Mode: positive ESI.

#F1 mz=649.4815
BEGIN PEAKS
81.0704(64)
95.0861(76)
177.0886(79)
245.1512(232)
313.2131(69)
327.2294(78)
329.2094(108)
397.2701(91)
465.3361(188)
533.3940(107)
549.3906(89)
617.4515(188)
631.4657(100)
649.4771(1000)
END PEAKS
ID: By mass alone: 95.0861 C7H11+, 81.0704 C6H9+. Retention time: 7.4 min.

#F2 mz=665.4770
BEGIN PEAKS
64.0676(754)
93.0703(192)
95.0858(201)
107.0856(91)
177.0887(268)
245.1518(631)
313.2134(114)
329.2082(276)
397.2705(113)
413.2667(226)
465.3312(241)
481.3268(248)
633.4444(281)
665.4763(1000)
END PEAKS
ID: By mass alone: 107.0856 C8H11+, 95.0858 C7H11+, 93.0703 C7H9+. Retention time: 7.4 min.

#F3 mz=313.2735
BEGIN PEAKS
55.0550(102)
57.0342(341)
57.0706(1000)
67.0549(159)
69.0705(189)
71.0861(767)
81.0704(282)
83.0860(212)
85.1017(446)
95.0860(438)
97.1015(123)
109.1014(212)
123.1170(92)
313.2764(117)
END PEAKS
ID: By mass alone: 123.1170 C9H15+, 109.1014 C8H13+, 97.1015 C7H13+, 95.0860 C7H11+, 85.1017 C6H13+, 83.0860 C6H11+, 81.0704 C6H9+, 71.0861 C5H11+. Retention time: 7.4 min.

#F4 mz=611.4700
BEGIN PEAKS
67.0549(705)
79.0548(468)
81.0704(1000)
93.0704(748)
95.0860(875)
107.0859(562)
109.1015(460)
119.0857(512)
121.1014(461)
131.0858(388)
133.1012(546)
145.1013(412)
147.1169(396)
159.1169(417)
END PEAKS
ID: By mass alone: 159.1169 C12H15+, 147.1169 C11H15+, 145.1013 C11H13+, 133.1012 C10H13+, 131.0858 C10H11+, 119.0857 C9H11+, 109.1015 C8H13+, 107.0859 C8H11+, 95.0860 C7H11+, 93.0704 C7H9+, 81.0704 C6H9+, 79.0548 C6H7+. Retention time: 7.4 min.

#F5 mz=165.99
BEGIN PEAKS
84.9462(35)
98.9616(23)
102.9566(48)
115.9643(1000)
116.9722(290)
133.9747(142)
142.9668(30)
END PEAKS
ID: Likely inorganic or metal-containing ion. Confidence 0.80. Retention time: 7.4 min.

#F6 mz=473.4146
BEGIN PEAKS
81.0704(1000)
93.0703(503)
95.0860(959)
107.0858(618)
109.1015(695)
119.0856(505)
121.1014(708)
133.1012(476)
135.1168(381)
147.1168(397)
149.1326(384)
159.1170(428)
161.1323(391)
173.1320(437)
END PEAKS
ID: By mass alone: 159.1170 C12H15+, 149.1326 C11H17+, 147.1168 C11H15+, 135.1168 C10H15+, 133.1012 C10H13+, 119.0856 C9H11+, 109.1015 C8H13+, 107.0858 C8H11+, 95.0860 C7H11+, 93.0703 C7H9+, 81.0704 C6H9+. Retention time: 7.4 min.

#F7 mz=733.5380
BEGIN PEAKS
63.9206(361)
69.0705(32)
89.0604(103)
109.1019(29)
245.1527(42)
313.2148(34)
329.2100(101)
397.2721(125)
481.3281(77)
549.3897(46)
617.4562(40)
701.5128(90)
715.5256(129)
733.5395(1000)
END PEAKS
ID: By mass alone: 109.1019 C8H13+, 69.0705 C5H9+. Retention time: 7.5 min.

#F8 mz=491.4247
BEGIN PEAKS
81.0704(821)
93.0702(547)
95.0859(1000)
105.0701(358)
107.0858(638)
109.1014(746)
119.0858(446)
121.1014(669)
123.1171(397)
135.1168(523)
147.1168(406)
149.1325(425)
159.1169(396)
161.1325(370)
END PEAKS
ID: By mass alone: 161.1325 C12H17+, 159.1169 C12H15+, 149.1325 C11H17+, 147.1168 C11H15+, 135.1168 C10H15+, 123.1171 C9H15+, 119.0858 C9H11+, 109.1014 C8H13+, 107.0858 C8H11+, 105.0701 C8H9+, 95.0859 C7H11+, 93.0702 C7H9+, 81.0704 C6H9+. Retention time: 7.5 min.

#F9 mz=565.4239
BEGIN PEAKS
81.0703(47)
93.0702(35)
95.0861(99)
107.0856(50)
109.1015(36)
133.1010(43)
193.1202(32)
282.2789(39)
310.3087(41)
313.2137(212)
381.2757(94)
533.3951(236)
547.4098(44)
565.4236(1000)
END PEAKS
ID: By mass alone: 133.1010 C10H13+, 109.1015 C8H13+, 107.0856 C8H11+, 95.0861 C7H11+, 93.0702 C7H9+, 81.0703 C6H9+. Retention time: 7.5 min.

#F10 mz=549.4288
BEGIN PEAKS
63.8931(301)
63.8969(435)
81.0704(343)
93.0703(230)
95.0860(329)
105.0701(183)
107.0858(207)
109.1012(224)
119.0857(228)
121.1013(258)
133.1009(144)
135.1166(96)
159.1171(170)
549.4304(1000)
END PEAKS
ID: By mass alone: 159.1171 C12H15+, 119.0857 C9H11+, 109.1012 C8H13+, 107.0858 C8H11+, 105.0701 C8H9+, 95.0860 C7H11+, 93.0703 C7H9+, 81.0704 C6H9+. Retention time: 7.5 min.

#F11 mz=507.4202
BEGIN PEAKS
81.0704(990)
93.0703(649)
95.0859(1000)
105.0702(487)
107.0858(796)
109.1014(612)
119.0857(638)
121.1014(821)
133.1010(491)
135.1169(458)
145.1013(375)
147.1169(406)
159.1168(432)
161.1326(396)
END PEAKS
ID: By mass alone: 161.1326 C12H17+, 159.1168 C12H15+, 147.1169 C11H15+, 145.1013 C11H13+, 135.1169 C10H15+, 133.1010 C10H13+, 119.0857 C9H11+, 109.1014 C8H13+, 107.0858 C8H11+, 105.0702 C8H9+, 95.0859 C7H11+, 93.0703 C7H9+, 81.0704 C6H9+. Retention time: 7.5 min.

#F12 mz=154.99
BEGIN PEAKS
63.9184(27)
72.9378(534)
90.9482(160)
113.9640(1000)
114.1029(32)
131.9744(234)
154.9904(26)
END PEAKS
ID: Likely inorganic or metal-containing ion. Confidence 0.80. Retention time: 7.5 min.

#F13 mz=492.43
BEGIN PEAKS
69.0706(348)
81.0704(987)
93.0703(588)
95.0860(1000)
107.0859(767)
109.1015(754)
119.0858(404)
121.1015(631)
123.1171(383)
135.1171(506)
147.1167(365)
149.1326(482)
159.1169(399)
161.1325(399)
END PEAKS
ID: By mass alone: 161.1325 C12H17+, 159.1169 C12H15+, 149.1326 C11H17+, 147.1167 C11H15+, 135.1171 C10H15+, 123.1171 C9H15+, 119.0858 C9H11+, 109.1015 C8H13+, 107.0859 C8H11+, 95.0860 C7H11+, 93.0703 C7H9+, 81.0704 C6H9+. Retention time: 7.5 min.

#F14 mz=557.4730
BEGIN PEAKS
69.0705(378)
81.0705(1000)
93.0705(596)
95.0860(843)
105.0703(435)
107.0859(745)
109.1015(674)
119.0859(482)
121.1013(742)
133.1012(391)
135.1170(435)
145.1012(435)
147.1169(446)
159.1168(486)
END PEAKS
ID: By mass alone: 159.1168 C12H15+, 147.1169 C11H15+, 145.1012 C11H13+, 135.1170 C10H15+, 133.1012 C10H13+, 119.0859 C9H11+, 109.1015 C8H13+, 107.0859 C8H11+, 105.0703 C8H9+, 95.0860 C7H11+, 93.0705 C7H9+, 81.0705 C6H9+. Retention time: 7.5 min.

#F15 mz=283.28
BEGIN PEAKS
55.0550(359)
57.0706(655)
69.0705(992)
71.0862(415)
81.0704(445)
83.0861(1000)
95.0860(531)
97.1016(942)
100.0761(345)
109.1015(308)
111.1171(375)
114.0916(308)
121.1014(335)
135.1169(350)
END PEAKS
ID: By mass alone: 83.0861 C6H11+, 81.0704 C6H9+, 71.0862 C5H11+. Retention time: 7.5 min.

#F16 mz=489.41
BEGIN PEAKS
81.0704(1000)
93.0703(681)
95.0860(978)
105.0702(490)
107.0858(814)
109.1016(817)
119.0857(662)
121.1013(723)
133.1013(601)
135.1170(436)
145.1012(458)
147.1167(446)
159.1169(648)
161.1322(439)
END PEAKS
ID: By mass alone: 159.1169 C12H15+, 147.1167 C11H15+, 145.1012 C11H13+, 135.1170 C10H15+, 133.1013 C10H13+, 119.0857 C9H11+, 109.1016 C8H13+, 107.0858 C8H11+, 105.0702 C8H9+, 95.0860 C7H11+, 93.0703 C7H9+, 81.0704 C6H9+. Retention time: 7.5 min.

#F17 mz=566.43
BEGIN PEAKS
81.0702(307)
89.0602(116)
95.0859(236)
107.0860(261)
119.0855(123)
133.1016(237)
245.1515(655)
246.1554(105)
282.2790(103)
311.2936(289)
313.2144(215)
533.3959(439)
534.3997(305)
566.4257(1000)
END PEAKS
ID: By mass alone: 133.1016 C10H13+, 119.0855 C9H11+, 107.0860 C8H11+, 95.0859 C7H11+, 89.0602 C4H9O2+, 81.0702 C6H9+. Retention time: 7.5 min.

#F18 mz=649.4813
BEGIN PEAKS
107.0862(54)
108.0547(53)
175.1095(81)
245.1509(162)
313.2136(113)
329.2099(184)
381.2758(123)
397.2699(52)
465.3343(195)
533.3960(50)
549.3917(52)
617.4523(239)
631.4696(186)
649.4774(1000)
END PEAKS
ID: By mass alone: 107.0862 C8H11+. Retention time: 7.5 min.

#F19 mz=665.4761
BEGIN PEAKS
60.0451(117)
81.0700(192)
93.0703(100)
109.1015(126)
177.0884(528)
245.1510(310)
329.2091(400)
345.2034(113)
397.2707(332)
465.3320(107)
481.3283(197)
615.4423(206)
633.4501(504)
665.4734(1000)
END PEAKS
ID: By mass alone: 109.1015 C8H13+, 93.0703 C7H9+, 81.0700 C6H9+. Retention time: 7.5 min.

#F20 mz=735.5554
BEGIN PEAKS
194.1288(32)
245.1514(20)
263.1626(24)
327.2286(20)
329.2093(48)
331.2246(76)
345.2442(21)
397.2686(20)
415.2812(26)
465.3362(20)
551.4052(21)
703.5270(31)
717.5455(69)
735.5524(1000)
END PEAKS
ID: Unassigned. Retention time: 7.5 min.

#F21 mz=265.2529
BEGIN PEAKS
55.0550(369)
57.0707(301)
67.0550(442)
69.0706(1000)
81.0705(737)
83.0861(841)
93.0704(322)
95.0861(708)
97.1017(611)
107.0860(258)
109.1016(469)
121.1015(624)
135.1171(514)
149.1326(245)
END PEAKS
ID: By mass alone: 149.1326 C11H17+, 135.1171 C10H15+, 109.1016 C8H13+, 107.0860 C8H11+, 97.1017 C7H13+, 95.0861 C7H11+, 93.0704 C7H9+, 83.0861 C6H11+, 81.0705 C6H9+. Retention time: 7.5 min.

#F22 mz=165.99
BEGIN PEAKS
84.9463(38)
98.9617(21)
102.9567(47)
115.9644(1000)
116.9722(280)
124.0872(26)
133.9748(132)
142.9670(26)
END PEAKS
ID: Likely inorganic or metal-containing ion. Confidence 0.80. Retention time: 7.5 min.

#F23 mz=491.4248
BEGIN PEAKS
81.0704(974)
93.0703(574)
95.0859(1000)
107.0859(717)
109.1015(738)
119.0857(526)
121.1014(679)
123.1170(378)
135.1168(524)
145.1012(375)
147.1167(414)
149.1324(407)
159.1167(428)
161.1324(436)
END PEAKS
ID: By mass alone: 161.1324 C12H17+, 159.1167 C12H15+, 149.1324 C11H17+, 147.1167 C11H15+, 145.1012 C11H13+, 135.1168 C10H15+, 123.1170 C9H15+, 119.0857 C9H11+, 109.1015 C8H13+, 107.0859 C8H11+, 95.0859 C7H11+, 93.0703 C7H9+, 81.0704 C6H9+. Retention time: 7.5 min.

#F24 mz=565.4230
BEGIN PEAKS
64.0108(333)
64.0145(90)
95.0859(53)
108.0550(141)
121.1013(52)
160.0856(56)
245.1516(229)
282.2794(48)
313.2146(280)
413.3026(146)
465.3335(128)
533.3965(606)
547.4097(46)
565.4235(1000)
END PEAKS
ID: By mass alone: 95.0859 C7H11+. Retention time: 7.5 min.

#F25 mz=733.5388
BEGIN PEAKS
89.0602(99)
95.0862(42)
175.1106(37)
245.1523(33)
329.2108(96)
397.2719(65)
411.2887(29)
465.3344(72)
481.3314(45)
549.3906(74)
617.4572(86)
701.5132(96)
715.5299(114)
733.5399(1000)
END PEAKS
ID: By mass alone: 95.0862 C7H11+, 89.0602 C4H9O2+. Retention time: 7.5 min.

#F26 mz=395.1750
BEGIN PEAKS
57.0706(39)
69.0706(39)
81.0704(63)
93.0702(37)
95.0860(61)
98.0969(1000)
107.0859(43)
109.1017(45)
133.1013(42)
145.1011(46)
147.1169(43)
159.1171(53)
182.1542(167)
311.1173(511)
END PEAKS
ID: By mass alone: 159.1171 C12H15+, 98.0969 C6H12N+, 95.0860 C7H11+, 81.0704 C6H9+. Retention time: 7.5 min.

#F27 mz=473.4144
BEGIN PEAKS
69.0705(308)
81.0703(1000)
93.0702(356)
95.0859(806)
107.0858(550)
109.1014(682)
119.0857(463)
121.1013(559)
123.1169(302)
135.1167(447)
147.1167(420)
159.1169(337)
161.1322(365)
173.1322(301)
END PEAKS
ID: By mass alone: 159.1169 C12H15+, 147.1167 C11H15+, 135.1167 C10H15+, 123.1169 C9H15+, 119.0857 C9H11+, 109.1014 C8H13+, 107.0858 C8H11+, 95.0859 C7H11+, 93.0702 C7H9+, 81.0703 C6H9+, 69.0705 C5H9+. Retention time: 7.5 min.

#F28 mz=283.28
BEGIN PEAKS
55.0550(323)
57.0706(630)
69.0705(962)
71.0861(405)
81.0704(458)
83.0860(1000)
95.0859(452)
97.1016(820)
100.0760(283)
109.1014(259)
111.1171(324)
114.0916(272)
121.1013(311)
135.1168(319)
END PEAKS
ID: By mass alone: 83.0860 C6H11+, 81.0704 C6H9+, 71.0861 C5H11+. Retention time: 7.5 min.

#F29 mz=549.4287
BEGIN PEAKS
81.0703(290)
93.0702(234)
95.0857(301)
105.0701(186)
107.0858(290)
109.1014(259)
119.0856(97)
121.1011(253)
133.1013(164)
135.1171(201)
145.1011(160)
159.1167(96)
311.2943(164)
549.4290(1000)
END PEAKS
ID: By mass alone: 159.1167 C12H15+, 145.1011 C11H13+, 135.1171 C10H15+, 133.1013 C10H13+, 119.0856 C9H11+, 109.1014 C8H13+, 107.0858 C8H11+, 105.0701 C8H9+, 95.0857 C7H11+, 93.0702 C7H9+, 81.0703 C6H9+. Retention time: 7.5 min.

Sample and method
Organism: Euphorbiaceae
Instrument: Q-Exactive Plus
Preparation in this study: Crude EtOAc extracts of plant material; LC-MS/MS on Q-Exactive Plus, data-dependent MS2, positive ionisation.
Sample metadata: setting: New Caledonia; method: Q-Exactive Plus, ddMS2, positive mode; material: plant crude extract; extract: ethyl acetate
Title: New Caledonian Euphorbiaceae part2
